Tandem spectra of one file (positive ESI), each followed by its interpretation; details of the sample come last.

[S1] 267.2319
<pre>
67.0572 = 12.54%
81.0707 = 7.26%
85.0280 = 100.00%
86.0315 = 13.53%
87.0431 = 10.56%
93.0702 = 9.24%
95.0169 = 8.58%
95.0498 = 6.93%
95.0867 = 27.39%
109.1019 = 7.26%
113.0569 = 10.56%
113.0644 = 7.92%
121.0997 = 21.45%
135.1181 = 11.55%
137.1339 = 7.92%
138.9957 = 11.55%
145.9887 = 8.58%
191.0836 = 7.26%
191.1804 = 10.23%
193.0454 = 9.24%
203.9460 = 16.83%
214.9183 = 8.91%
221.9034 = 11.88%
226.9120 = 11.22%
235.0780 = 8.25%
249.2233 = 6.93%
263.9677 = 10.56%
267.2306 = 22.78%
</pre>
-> Composition C17H31O2+; not identified further. Eluted at 335 s.

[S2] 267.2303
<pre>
45.0336 = 9.79% "C2H5O+"
81.0696 = 10.68% "C6H9+"
85.0285 = 100.00% "C4H5O2+"
85.0634 = 5.64%
97.0990 = 8.01%
105.0675 = 5.94%
109.0645 = 9.50% "C7H9O+"
109.1004 = 10.39% "C8H13+"
111.1222 = 6.53%
113.0617 = 12.76%
142.9693 = 14.25%
153.0232 = 10.68%
155.9831 = 13.95%
160.0438 = 6.53%
164.9937 = 12.46%
166.0004 = 5.94%
175.1274 = 8.31%
203.9524 = 6.23%
216.9825 = 8.31%
221.8981 = 12.46%
223.2069 = 14.54% "C15H27O+ (loss of C2H4O)"
225.0461 = 7.12%
225.2310 = 9.20%
245.1437 = 16.61%
246.8427 = 6.53%
248.0572 = 8.31%
256.9428 = 12.76%
267.2296 = 30.57% "precursor"
</pre>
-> Composition C17H31O2+; not identified further. A better scan would help confirm this. (p = 0.96). Eluted at 336 s.
Possible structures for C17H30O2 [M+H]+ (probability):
- Hydroprene, CCOC(=O)C=C(C)C=CCC(C)CCCC(C)C (44%)
- Capensifuranone, CCCC(C)CC(C)CC(C)C1OC(=O)C(C)=C1C (3%)
- heptadeca-1,11,14-triene-8,9-diol, C=CCCCCCC(O)C(O)CC=CCC=CCC (3%)
- not listed (50%)

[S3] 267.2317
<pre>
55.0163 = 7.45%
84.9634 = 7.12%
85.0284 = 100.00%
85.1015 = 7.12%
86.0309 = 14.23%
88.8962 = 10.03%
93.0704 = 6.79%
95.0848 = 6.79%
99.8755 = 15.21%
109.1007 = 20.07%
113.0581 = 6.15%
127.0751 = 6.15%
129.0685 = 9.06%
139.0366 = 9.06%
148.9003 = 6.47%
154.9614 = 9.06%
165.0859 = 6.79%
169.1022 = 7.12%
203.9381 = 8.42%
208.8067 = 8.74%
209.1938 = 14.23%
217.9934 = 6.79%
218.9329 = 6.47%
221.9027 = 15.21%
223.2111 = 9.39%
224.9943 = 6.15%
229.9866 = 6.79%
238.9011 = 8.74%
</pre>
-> By mass alone: 109.1007 C8H13+, 95.0848 C7H11+, 93.0704 C7H9+, 85.1015 C6H13+, 85.0284 C4H5O2+. Candidate ion formulas, none certain: C17H31O2+ (score 0.21, explains 28%). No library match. Eluted at 338 s.

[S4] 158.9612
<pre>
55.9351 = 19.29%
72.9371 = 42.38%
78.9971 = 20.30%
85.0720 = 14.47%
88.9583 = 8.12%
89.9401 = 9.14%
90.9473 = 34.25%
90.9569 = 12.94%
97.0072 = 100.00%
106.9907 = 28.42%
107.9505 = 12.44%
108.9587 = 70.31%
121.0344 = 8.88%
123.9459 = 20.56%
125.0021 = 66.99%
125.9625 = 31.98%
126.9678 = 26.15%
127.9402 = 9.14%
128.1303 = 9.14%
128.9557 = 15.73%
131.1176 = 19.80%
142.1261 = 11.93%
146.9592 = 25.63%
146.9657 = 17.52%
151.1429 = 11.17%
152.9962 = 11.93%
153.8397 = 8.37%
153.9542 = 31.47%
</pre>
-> Reads as inorganic or metal-containing ion. (p = 0.80). Eluted at 339 s.

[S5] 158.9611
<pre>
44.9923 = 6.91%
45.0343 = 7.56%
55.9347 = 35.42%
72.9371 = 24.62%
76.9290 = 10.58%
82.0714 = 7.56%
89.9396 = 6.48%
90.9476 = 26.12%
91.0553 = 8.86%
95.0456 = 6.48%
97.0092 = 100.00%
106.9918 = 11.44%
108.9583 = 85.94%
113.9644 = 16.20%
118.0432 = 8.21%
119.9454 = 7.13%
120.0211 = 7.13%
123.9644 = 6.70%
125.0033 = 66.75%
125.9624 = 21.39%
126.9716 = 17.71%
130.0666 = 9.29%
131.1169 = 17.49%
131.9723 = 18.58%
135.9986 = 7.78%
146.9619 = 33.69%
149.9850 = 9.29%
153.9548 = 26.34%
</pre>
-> Reads as inorganic or metal-containing ion. (p = 0.80). Eluted at 340 s.

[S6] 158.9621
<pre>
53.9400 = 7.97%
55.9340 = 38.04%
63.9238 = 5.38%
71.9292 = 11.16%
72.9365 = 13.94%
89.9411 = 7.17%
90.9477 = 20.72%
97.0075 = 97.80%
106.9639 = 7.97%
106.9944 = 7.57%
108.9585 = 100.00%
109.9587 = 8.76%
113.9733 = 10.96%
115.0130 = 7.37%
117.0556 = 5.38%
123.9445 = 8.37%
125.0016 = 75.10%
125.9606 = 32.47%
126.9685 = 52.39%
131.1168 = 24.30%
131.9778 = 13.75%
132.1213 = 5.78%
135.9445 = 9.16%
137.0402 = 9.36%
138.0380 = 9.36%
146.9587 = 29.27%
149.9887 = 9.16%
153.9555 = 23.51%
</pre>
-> Reads as inorganic or metal-containing ion. (p = 0.80). Eluted at 341 s.

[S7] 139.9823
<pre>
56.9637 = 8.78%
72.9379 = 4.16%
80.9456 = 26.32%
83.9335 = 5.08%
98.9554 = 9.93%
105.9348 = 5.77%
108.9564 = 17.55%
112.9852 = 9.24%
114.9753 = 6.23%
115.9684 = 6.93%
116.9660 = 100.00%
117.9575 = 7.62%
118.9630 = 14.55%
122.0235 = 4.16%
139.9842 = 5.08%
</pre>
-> Reads as inorganic or metal-containing ion. (p = 0.65). Eluted at 342 s.

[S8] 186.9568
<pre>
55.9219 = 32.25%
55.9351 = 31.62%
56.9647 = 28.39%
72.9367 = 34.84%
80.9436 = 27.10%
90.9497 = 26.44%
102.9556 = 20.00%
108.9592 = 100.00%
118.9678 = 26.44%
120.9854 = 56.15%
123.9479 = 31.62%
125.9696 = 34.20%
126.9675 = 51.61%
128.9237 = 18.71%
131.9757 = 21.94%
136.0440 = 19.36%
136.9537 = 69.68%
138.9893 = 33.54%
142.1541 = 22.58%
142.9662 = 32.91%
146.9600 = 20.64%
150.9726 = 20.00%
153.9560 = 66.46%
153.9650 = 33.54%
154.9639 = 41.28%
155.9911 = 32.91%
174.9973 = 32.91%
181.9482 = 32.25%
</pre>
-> Reads as inorganic or metal-containing ion. (p = 0.65). Eluted at 343 s.

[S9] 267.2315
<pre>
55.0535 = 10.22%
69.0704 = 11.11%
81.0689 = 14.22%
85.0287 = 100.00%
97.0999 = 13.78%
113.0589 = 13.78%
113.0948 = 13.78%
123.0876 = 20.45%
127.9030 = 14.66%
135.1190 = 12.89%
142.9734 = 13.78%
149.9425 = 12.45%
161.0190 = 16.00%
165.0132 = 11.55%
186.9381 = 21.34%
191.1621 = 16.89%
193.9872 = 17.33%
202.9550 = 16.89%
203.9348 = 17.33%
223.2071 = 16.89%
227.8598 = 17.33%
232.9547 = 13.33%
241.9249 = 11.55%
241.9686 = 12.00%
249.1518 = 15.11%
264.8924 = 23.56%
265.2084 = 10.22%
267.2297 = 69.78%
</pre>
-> By mass alone: 85.0287 C4H5O2+, 69.0704 C5H9+, 55.0535 C4H7+. Formula: undetermined. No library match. Eluted at 343 s.

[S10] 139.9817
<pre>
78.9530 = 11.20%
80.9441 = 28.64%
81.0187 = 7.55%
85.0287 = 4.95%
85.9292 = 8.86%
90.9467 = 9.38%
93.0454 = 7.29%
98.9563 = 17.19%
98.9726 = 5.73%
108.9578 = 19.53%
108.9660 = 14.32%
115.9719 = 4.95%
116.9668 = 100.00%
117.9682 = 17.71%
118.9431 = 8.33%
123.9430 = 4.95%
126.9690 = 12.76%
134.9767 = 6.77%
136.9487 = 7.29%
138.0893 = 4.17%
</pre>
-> Reads as inorganic or metal-containing ion. (p = 0.65). Eluted at 344 s.

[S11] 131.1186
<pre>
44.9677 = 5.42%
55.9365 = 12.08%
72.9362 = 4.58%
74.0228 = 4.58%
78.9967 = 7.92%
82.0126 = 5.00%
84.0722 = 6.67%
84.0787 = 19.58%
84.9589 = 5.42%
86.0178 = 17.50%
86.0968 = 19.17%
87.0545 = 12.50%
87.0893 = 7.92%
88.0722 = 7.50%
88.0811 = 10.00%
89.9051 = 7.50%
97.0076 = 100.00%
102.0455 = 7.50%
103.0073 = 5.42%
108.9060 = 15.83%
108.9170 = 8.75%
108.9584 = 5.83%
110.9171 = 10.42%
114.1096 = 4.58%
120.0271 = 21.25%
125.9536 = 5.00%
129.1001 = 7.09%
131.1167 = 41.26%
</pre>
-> Mass differences fit CH3NO to 86.0968. By mass alone: 87.0545 C3H7N2O+, 86.0968 C5H12N+. Often a marker: 86.0968 (leucine or isoleucine immonium); isomers are possible. Formula: undetermined. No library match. Eluted at 345 s.

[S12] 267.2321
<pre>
45.0350 = 10.36%
57.0724 = 21.30%
57.0889 = 6.81%
81.0327 = 7.40% "C5H5O+"
85.0284 = 100.00% "C4H5O2+"
86.0357 = 17.75%
89.0595 = 8.28%
106.0357 = 6.21%
109.1087 = 13.90%
113.0599 = 23.38% "C6H9O2+"
115.0768 = 7.99%
120.9808 = 6.21%
121.1025 = 6.81%
121.9724 = 10.36%
148.1127 = 7.40%
148.9609 = 6.21%
157.0985 = 8.28%
191.1850 = 6.51%
197.1594 = 7.69%
203.9378 = 8.58%
210.9304 = 7.10%
221.9029 = 9.77%
222.9444 = 7.69%
224.9899 = 7.10%
233.1006 = 6.51%
244.8903 = 8.87%
249.2278 = 5.62%
267.2342 = 24.56% "precursor"
</pre>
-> Ion formula probably C17H31O2+. (p = 0.87). Eluted at 346 s.
Possible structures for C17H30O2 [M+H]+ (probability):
- Hydroprene, CCOC(=O)C=C(C)C=CCC(C)CCCC(C)C (23%)
- not listed (77%)

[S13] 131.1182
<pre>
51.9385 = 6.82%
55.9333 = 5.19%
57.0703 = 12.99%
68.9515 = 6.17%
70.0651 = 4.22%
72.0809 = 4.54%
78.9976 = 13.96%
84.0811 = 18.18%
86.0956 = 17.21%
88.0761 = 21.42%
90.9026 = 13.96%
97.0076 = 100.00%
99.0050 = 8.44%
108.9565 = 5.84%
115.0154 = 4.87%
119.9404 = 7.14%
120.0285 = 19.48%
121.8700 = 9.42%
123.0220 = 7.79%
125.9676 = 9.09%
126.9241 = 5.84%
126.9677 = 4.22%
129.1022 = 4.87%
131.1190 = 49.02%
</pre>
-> Ion formula probably C6H15N2O+. A better scan would help confirm this. Some main peaks are unassigned, so the spectrum may be mixed. Eluted at 346 s.

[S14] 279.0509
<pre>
91.0526 = 8.80%
119.0491 = 7.68% "C8H7O+"
121.0260 = 7.87%
121.0345 = 9.17%
125.0262 = 8.24%
125.0310 = 7.49%
127.0379 = 15.36%
148.0248 = 9.55%
153.0177 = 31.27% "C7H5O4+"
153.0285 = 12.36%
163.0369 = 21.91%
163.0478 = 11.80%
171.9836 = 8.43%
174.0661 = 8.43%
177.0147 = 7.87%
180.0252 = 10.49%
191.0328 = 8.05% "C10H7O4+ (loss of C3H4O3)"
195.0280 = 8.99% "C9H7O5+ (loss of C4H4O2)"
197.0114 = 8.99%
203.9353 = 7.31%
213.9385 = 14.23%
218.0352 = 7.31%
219.0298 = 100.00% "C11H7O5+ (loss of C2H4O2)"
233.0440 = 21.17% "C12H9O5+ (loss of CH2O2)"
251.0545 = 33.89% "C12H11O6+ (loss of CO)"
261.0408 = 21.91% "C13H9O6+ (loss of H2O)"
272.9709 = 8.99%
279.0482 = 11.43% "precursor"
</pre>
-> Ion formula probably C13H11O7+. A better scan would help confirm this. (p = 0.77). Eluted at 349 s.

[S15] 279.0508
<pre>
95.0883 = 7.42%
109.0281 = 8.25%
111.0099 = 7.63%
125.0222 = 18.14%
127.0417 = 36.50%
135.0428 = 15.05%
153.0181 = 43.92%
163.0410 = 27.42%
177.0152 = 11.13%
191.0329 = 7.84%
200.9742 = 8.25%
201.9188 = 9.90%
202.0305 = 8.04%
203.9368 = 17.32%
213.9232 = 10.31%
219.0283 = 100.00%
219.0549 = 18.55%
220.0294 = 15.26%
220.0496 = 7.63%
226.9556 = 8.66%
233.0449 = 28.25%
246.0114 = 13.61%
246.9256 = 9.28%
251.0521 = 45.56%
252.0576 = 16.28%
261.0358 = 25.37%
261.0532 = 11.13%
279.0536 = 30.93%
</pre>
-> Ion formula probably C13H11O7+. A better scan would help confirm this. Eluted at 350 s.

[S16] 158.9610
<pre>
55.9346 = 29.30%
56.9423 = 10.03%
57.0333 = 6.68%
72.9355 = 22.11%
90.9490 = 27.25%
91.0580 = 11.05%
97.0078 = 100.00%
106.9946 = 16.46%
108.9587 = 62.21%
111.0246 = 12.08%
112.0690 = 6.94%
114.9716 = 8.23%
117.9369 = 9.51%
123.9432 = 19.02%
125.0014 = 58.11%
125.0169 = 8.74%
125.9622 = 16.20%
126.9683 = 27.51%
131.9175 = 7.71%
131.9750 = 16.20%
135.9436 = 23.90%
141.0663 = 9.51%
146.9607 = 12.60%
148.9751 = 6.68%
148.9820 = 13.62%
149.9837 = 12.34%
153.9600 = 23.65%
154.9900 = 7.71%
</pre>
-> Reads as inorganic or metal-containing ion. (p = 0.80). Eluted at 352 s.

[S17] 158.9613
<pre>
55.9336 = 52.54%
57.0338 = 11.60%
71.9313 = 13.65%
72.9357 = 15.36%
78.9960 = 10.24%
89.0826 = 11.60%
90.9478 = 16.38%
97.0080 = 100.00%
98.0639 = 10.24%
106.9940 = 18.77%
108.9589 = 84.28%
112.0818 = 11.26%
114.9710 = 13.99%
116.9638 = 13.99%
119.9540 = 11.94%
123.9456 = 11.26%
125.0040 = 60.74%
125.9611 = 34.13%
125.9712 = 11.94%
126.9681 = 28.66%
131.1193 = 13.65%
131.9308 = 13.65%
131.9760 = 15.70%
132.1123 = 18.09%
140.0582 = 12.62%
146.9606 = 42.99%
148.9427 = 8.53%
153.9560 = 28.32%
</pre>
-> Reads as inorganic or metal-containing ion. (p = 0.80). Eluted at 352 s.

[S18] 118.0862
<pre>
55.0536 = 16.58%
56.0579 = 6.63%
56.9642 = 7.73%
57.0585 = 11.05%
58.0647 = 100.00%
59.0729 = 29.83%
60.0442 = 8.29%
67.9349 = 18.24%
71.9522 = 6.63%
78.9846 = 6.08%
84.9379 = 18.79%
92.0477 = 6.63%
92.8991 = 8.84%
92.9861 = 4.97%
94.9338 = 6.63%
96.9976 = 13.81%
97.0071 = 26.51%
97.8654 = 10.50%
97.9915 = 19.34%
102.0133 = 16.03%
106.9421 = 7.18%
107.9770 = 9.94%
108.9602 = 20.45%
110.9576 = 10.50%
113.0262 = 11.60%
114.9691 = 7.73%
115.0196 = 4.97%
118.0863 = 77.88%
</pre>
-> Composition C5H12NO2+; not identified further. Eluted at 353 s.

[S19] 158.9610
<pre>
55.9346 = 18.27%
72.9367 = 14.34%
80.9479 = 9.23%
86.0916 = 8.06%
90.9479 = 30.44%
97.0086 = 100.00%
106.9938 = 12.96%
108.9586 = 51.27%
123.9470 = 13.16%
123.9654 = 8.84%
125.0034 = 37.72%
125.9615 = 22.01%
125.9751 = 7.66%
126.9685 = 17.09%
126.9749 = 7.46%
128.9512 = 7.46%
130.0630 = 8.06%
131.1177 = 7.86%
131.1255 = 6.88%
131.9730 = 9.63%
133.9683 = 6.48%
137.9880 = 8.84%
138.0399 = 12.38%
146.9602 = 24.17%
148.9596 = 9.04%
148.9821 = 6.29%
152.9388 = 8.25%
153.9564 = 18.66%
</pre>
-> Reads as inorganic or metal-containing ion. (p = 0.80). Eluted at 353 s.

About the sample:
Species: Dictyotales
MS platform: UHPLC-ESI-MS qTof
Preparation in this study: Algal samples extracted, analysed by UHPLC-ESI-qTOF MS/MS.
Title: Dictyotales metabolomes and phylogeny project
